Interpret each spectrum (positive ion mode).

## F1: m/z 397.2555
strong (>30%): 84.081 [C5H10N+] 110.071 [C5H8N3+] 156.077 [C6H10N3O2+]
medium (5-30%): 83.060 [C4H7N2+] 86.096 [C5H12N+] 95.060 [C5H7N2+] 129.102 [C6H13N2O+] 231.124 269.160 [C12H21N4O3+]
weak (<5%): 56.049 93.045 101.107 176.118 284.171
Assignment: Tentatively CC(C)CC(NC(=O)C(Cc1cnc[nH]1)NC(=O)C(N)CCCCN)C(=O)O or a related isomer (C18H32N6O4, [M+H]+). Estimated probability 0.53. Elutes at 14.9 min. Energy setting: 50.

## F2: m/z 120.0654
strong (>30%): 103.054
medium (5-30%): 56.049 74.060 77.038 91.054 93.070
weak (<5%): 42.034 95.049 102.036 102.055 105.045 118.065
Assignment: The ion is C4H10NO3+. The spectrum may be mixed. Elutes at 14.9 min. Energy setting: 50.

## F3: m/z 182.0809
strong (>30%): 91.054 [C7H7+ loss of C2H5NO3] 119.049 [C8H7O+ loss of CH5NO2] 123.044 [C7H7O2+ loss of C2H5NO] 136.076 [C8H10NO+ loss of CH2O2]
medium (5-30%): 48.016
Assignment: Tentatively Tyrosine, NC(Cc1ccc(O)cc1)C(=O)O or a related isomer (C9H11NO3, [M+H]+). Estimated probability 0.53. Elutes at 14.9 min. Energy setting: 50.
Candidates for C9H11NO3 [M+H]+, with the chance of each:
  Tyrosine, NC(Cc1ccc(O)cc1)C(=O)O 0.42
  3-Hydroxyphenylalanine, NC(Cc1cccc(O)c1)C(=O)O 0.04
  other 0.54

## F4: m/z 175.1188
strong (>30%): 70.065 [C4H8N+]
medium (5-30%): 60.056 72.081 [C4H10N+] 83.099 84.081 [C5H10N+ loss of CH5N3O2] 112.076 116.071 [C5H10NO2+ loss of CH5N3]
Assignment: Likely Arginine, NC(N)=NCCCC(N)C(=O)O (C6H14N4O2, [M+H]+). Likely class: Carboxylic acids and derivatives. Estimated probability 0.78. Elutes at 14.9 min. Energy setting: 50.
Candidates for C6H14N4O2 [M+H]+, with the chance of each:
  Arginine, NC(N)=NCCCC(N)C(=O)O 0.78
  other 0.22

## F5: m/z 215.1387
strong (>30%): 70.065 [C4H8N+]
weak (<5%): 72.081 116.071 132.066 215.139 [precursor]
Assignment: [M+H]+ of C10H18N2O3; probably H-Pro-Val-OH, CC(C)C(NC(=O)C1CCCN1)C(=O)O or a near isomer. Likely class: Carboxylic acids and derivatives. Estimated probability 0.78. Elutes at 14.9 min. Energy setting: 50.
Candidates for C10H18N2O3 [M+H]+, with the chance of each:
  H-Pro-Val-OH, CC(C)C(NC(=O)C1CCCN1)C(=O)O 0.78
  other 0.22

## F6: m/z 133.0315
strong (>30%): 44.979 [CHS+ loss of C4H8O2] 61.011 [C2H5S+ loss of C3H4O2] 87.026 [C4H7S+ loss of CH2O2]
medium (5-30%): 57.034 [C3H5O+ loss of C2H4OS] 58.995 [C2H3S+ loss of C3H6O2] 70.065 74.990 [C2H3OS+ loss of C3H6O] 75.026 [C3H7S+ loss of C2H2O2] 77.005 [C2H5OS+ loss of C3H4O] 85.028 [C4H5O2+ loss of CH4S] 86.096 87.100 114.985 133.032 [precursor]
Assignment: Likely formula C5H8O2S ([M+H]+, ion C5H9O2S+). Estimated probability 0.72. The spectrum may be mixed. Elutes at 14.9 min. Energy setting: 50.
Candidates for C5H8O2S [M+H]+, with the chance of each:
  3-methylsulfanyloxolan-2-one, CSC1CCOC1=O 0.19
  other 0.81

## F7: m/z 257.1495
strong (>30%): 70.065 [C4H8N+] 84.081 [C5H10N+] 98.060 [C5H8NO+] 98.096 [C6H12N+]
medium (5-30%): 124.023 126.055 [C6H8NO2+] 139.087 [C7H11N2O+] 200.834 223.145
Assignment: Likely formula C12H20N2O4 ([M+H]+, ion C12H21N2O4+). Likely class: Carboxylic acids and derivatives. Estimated probability 0.74. Elutes at 14.9 min. Energy setting: 50.
Candidates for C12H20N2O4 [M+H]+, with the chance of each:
  CCC(C)C(NC(=O)CN1CCCC1=O)C(=O)O 0.10
  CC(C)CC(NC(=O)C1CCCN1C=O)C(=O)O (in silico) 0.06
  CCC(C)C(NC(=O)C1CCCN1C=O)C(=O)O (in silico) 0.05
  CC(C)CC(NC(=O)CN1CCCC1=O)C(=O)O 0.03
  other 0.76

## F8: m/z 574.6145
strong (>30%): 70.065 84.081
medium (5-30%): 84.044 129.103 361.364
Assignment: Small ions: 84.081 C5H10N+, 84.044 C4H6NO+, 70.065 C4H8N+. The spectrum may be mixed. Elutes at 14.9 min. Energy setting: 50.

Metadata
Species: Escherichia coli
MS platform: Thermo Orbitrap Exploris 240
Sample metadata: strain: clinical isolate; material: culture supernatant; treatment: untreated growth control; time: 4 h
Project: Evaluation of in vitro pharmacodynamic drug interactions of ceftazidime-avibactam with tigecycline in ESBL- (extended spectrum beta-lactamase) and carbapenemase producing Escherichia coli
